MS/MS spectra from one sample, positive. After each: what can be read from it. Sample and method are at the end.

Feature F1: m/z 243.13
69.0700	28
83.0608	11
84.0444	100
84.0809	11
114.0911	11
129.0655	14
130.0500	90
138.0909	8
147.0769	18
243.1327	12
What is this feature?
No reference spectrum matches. No confident formula. Low-mass fragments fit 147.0769 C5H11N2O3+, 114.0911 C6H12NO+, 84.0809 C5H10N+, 69.0700 C5H9+. Eluted at 4.9 min.

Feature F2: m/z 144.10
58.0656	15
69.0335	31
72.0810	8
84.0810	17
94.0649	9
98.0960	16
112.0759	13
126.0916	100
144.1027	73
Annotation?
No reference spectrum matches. No confident formula. Low-mass fragments fit 98.0960 C6H12N+, 72.0810 C4H10N+, 69.0335 C4H5O+. Eluted at 4.9 min.

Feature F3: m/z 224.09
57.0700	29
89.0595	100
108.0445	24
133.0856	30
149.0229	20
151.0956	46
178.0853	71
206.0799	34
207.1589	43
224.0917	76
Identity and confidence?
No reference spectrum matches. No confident formula. Low-mass fragments fit 149.0229 C8H5O3+, 133.0856 C6H13O3+, 108.0445 C6H6NO+, 89.0595 C4H9O2+, 57.0700 C4H9+. Often a marker: 149.0229 (phthalate), 133.0856 (polyethylene glycol unit), 89.0595 (polyethylene glycol unit); isomers are possible. Eluted at 5.0 min.

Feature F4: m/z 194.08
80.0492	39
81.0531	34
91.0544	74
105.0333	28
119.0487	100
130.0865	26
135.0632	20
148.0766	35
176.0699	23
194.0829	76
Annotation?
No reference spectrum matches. No confident formula. Low-mass fragments fit 130.0865 C6H12NO2+, 119.0487 C8H7O+, 91.0544 C7H7+, 80.0492 C5H6N+. Often a marker: 91.0544 (benzyl or tropylium); isomers are possible. Eluted at 4.9 min.

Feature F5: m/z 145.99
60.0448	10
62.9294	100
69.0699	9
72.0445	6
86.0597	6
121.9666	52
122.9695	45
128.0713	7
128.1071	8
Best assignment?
Reads as inorganic or metal-containing ion. Confidence 0.80. Eluted at 5.0 min.

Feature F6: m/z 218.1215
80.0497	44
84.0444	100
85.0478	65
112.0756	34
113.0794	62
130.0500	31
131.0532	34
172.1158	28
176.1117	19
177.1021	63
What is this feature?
The ion is C9H17N2O4+. What was isolated is the M+1 isotope of that ion. Eluted at 4.9 min.

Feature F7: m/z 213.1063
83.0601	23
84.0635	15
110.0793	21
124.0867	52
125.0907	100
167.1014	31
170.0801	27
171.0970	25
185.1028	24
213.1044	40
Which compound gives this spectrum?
The ion is C9H14N3O3+. What was isolated is the M+1 isotope of that ion. Eluted at 5.1 min.

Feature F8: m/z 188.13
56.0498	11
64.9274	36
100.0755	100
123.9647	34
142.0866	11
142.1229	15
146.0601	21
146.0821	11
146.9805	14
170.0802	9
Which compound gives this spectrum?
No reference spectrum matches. No confident formula. Low-mass fragments fit 142.1229 C8H16NO+, 142.0866 C7H12NO2+, 56.0498 C3H6N+. Eluted at 5.0 min.

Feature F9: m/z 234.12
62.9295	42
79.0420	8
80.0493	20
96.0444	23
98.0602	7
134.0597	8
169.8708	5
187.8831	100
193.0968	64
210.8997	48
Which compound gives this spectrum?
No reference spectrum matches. No confident formula. Low-mass fragments fit 98.0602 C5H8NO+, 96.0444 C5H6NO+, 80.0493 C5H6N+. Eluted at 4.9 min.

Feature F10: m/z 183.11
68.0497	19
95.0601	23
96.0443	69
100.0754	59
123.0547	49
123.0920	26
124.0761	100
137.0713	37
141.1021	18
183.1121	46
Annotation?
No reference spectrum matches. No confident formula. Low-mass fragments fit 141.1021 C7H13N2O+, 137.0713 C7H9N2O+, 100.0754 C5H10NO+. Eluted at 5.0 min.

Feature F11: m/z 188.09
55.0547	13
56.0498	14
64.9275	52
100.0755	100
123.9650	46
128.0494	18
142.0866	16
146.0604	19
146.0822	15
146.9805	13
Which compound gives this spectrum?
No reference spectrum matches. No confident formula. Low-mass fragments fit 100.0755 C5H10NO+. Eluted at 4.9 min.

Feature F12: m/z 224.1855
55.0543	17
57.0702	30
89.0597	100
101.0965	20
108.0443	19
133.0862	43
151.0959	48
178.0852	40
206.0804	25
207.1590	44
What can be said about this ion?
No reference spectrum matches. No confident formula. Eluted at 5.1 min.

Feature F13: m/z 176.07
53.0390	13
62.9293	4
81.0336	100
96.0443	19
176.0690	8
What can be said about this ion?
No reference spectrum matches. No confident formula. Low-mass fragments fit 96.0443 C5H6NO+, 81.0336 C5H5O+, 53.0390 C4H5+. Eluted at 5.1 min.

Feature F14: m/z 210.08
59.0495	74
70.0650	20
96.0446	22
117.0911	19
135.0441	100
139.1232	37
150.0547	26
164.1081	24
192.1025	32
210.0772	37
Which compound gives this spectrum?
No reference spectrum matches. No confident formula. Low-mass fragments fit 117.0911 C6H13O2+, 70.0650 C4H8N+, 59.0495 C3H7O+. Often a marker: 70.0650 (proline immonium); isomers are possible. Eluted at 4.9 min.

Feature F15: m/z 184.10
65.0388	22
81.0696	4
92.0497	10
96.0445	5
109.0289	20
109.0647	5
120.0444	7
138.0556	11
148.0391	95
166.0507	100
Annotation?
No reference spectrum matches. No confident formula. Eluted at 4.9 min.

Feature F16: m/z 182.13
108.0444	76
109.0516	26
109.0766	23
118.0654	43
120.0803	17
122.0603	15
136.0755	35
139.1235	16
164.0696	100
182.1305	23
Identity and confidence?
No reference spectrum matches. No confident formula. Low-mass fragments fit 136.0755 C8H10NO+, 122.0603 C7H8NO+, 120.0803 C8H10N+, 108.0444 C6H6NO+. Often a marker: 136.0755 (tyrosine immonium), 120.0803 (phenylalanine immonium); isomers are possible. Eluted at 5.0 min.

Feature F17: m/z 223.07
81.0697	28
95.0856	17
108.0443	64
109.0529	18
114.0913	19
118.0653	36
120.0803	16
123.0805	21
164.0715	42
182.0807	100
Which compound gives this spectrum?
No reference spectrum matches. No confident formula. Low-mass fragments fit 123.0805 C8H11O+, 120.0803 C8H10N+, 118.0653 C8H8N+, 114.0913 C6H12NO+, 108.0443 C6H6NO+, 81.0697 C6H9+. Often a marker: 120.0803 (phenylalanine immonium); isomers are possible. Eluted at 5.1 min.

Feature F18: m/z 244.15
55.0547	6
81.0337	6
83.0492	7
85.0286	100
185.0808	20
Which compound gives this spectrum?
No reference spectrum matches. No confident formula. Low-mass fragments fit 55.0547 C4H7+. Eluted at 5.0 min.

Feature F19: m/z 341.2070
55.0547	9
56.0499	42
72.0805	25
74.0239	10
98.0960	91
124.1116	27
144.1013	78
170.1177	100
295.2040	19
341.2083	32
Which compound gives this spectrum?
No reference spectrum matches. No confident formula. Low-mass fragments fit 170.1177 C9H16NO2+, 124.1116 C8H14N+, 98.0960 C6H12N+, 74.0239 C2H4NO2+, 72.0805 C4H10N+, 56.0499 C3H6N+, 55.0547 C4H7+. Eluted at 4.9 min.

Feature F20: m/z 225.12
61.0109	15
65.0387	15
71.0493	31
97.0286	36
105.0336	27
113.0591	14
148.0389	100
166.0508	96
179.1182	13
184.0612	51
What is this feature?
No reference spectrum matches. No confident formula. Low-mass fragments fit 71.0493 C4H7O+. Eluted at 5.1 min.

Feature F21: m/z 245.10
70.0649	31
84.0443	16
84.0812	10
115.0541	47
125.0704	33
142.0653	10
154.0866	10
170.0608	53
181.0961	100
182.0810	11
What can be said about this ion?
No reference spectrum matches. No confident formula. Low-mass fragments fit 154.0866 C8H12NO2+, 115.0541 C9H7+, 84.0812 C5H10N+, 84.0443 C4H6NO+, 70.0649 C4H8N+. Often a marker: 84.0443 (glutamate or glutamine fragment), 70.0649 (proline immonium); isomers are possible. Eluted at 5.0 min.

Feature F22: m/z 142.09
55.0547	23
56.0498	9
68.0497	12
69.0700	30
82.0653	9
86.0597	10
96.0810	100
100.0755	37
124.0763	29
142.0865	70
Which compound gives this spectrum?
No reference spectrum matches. No confident formula. Eluted at 5.0 min.

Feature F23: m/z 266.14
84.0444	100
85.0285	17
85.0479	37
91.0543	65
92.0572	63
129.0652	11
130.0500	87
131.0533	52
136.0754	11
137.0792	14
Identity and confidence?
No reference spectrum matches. No confident formula. Low-mass fragments fit 136.0754 C8H10NO+, 130.0500 C5H8NO3+, 91.0543 C7H7+, 85.0285 C4H5O2+, 84.0444 C4H6NO+. Often a marker: 91.0543 (benzyl or tropylium), 84.0444 (glutamate or glutamine fragment); isomers are possible. Eluted at 5.0 min.

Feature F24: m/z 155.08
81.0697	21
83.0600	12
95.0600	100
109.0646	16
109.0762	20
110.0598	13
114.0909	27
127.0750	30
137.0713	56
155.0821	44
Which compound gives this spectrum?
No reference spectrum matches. No confident formula. Low-mass fragments fit 137.0713 C7H9N2O+, 127.0750 C7H11O2+, 110.0598 C6H8NO+, 109.0762 C6H9N2+, 109.0646 C7H9O+, 95.0600 C5H7N2+, 83.0600 C4H7N2+, 81.0697 C6H9+. Eluted at 5.1 min.

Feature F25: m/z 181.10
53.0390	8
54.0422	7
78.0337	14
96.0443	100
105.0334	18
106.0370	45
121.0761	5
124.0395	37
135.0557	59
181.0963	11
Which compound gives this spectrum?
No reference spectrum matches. No confident formula. Low-mass fragments fit 53.0390 C4H5+. Eluted at 5.1 min.

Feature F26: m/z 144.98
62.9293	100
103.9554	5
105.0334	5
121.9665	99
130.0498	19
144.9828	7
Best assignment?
Reads as inorganic or metal-containing ion. Confidence 0.80. Eluted at 4.9 min.

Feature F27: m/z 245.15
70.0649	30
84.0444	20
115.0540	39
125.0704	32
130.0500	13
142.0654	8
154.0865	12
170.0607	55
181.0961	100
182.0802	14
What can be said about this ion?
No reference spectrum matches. No confident formula. Low-mass fragments fit 154.0865 C8H12NO2+, 130.0500 C5H8NO3+, 84.0444 C4H6NO+, 70.0649 C4H8N+. Often a marker: 84.0444 (glutamate or glutamine fragment), 70.0649 (proline immonium); isomers are possible. Eluted at 4.9 min.

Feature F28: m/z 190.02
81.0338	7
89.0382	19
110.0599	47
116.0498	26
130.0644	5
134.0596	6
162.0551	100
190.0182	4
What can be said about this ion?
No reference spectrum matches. No confident formula. Low-mass fragments fit 116.0498 C8H6N+. Eluted at 4.9 min.

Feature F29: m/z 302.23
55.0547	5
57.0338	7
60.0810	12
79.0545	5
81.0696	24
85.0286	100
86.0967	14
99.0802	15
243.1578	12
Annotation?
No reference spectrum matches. No confident formula. Low-mass fragments fit 99.0802 C6H11O+, 86.0967 C5H12N+, 85.0286 C4H5O2+, 81.0696 C6H9+, 60.0810 C3H10N+, 57.0338 C3H5O+. Often a marker: 85.0286 (the acylcarnitine marker); isomers are possible. Eluted at 4.9 min.

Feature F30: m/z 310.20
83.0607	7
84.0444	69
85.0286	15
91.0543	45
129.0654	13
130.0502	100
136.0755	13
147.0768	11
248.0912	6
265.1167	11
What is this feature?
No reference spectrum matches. No confident formula. Low-mass fragments fit 136.0755 C8H10NO+, 130.0502 C5H8NO3+, 91.0543 C7H7+, 85.0286 C4H5O2+, 84.0444 C4H6NO+, 83.0607 C4H7N2+. Often a marker: 91.0543 (benzyl or tropylium), 84.0444 (glutamate or glutamine fragment); isomers are possible. Eluted at 4.9 min.

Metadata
Organism: Homo sapiens
Acquired on: Q Exactive
Extract: chloroform/methanol/water (1:3:1)
Clinical group: resistant hypertension patients
Smoking: Smoker
Method: pHILIC, Q Exactive, positive mode MS/MS
Material: urine
Title: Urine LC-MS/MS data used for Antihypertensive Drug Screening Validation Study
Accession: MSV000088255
